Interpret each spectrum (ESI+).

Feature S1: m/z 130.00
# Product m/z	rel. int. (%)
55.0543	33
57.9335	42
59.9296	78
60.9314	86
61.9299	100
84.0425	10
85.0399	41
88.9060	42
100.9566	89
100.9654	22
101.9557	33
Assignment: Reads as inorganic or metal-containing ion. Estimated probability 0.80. Eluted at 18.2 min.

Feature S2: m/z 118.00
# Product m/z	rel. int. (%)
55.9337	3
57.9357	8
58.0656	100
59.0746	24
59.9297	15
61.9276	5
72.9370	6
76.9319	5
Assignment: Reads as inorganic or metal-containing ion. A better scan would help confirm this. Estimated probability 0.78. Eluted at 18.2 min.

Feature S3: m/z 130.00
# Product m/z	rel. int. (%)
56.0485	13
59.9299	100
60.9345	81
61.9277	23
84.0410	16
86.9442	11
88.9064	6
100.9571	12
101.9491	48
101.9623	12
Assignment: Reads as inorganic or metal-containing ion. Estimated probability 0.80. Eluted at 18.2 min.

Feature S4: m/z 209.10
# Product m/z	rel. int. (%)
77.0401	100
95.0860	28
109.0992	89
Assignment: Reads as inorganic or metal-containing ion. A better scan would help confirm this. Estimated probability 0.78. Eluted at 18.2 min.

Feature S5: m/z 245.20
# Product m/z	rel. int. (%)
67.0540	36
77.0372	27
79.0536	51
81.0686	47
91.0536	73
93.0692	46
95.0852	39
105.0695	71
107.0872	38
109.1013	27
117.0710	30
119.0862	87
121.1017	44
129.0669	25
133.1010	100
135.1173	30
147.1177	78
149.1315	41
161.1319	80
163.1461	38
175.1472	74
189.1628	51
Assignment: Reads as inorganic or metal-containing ion. A better scan would help confirm this. Estimated probability 0.78. Eluted at 18.2 min.

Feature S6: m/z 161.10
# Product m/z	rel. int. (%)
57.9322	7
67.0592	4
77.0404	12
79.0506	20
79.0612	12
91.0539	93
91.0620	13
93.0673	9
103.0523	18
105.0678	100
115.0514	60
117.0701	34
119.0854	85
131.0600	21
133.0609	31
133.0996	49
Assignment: No formula scored well. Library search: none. Eluted at 18.2 min.

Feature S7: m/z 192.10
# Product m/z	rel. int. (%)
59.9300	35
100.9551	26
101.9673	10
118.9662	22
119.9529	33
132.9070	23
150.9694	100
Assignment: Reads as inorganic or metal-containing ion. A better scan would help confirm this. Estimated probability 0.78. Eluted at 18.2 min.

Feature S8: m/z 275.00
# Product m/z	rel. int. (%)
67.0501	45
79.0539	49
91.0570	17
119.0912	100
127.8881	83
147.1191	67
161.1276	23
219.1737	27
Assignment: Reads as inorganic or metal-containing ion. A better scan would help confirm this. Estimated probability 0.78. Eluted at 18.2 min.

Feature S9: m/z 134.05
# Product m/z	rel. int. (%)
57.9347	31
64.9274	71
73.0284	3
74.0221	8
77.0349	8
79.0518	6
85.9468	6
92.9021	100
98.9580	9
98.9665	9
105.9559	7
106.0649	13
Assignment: Reads as inorganic or metal-containing ion. Estimated probability 0.80. Eluted at 18.2 min.

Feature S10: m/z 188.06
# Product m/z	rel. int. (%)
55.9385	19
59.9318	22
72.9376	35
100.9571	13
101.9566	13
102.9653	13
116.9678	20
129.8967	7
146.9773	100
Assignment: Reads as inorganic or metal-containing ion. A better scan would help confirm this. Estimated probability 0.78. Eluted at 18.2 min.

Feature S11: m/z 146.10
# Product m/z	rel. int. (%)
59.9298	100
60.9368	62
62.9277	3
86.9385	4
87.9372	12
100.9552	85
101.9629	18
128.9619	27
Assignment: Reads as inorganic or metal-containing ion. Estimated probability 0.80. Eluted at 18.2 min.

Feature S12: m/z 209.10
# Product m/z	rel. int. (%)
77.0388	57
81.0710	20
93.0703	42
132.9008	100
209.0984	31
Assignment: Reads as inorganic or metal-containing ion. A better scan would help confirm this. Estimated probability 0.78. Eluted at 18.2 min.

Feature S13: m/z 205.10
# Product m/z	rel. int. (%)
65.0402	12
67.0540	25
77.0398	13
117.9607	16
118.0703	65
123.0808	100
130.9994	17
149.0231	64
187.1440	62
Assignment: Small ions: 67.0540 C5H7+. No formula scored well. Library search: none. Eluted at 18.2 min.

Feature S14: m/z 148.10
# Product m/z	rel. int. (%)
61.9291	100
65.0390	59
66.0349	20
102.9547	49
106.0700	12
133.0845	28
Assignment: Reads as inorganic or metal-containing ion. A better scan would help confirm this. Estimated probability 0.78. Eluted at 18.2 min.

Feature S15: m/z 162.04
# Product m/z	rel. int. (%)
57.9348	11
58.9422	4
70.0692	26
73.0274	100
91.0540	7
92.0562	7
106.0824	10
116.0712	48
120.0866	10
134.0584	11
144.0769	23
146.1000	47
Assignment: No formula scored well. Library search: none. Eluted at 18.2 min.

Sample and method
Sample origin: Mus musculus
Acquired on: ABI Sciex 5600 TripleTOF
Study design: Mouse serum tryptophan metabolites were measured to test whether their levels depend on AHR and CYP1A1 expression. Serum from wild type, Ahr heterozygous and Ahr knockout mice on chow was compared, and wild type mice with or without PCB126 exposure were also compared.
Run details: material: serum; treatment: none (chow diet); genotype: wild type; chromatography: Reversed phase; ACQUITY UPLC BEH C18 (100 x 2.1mm,1.7um)
Project: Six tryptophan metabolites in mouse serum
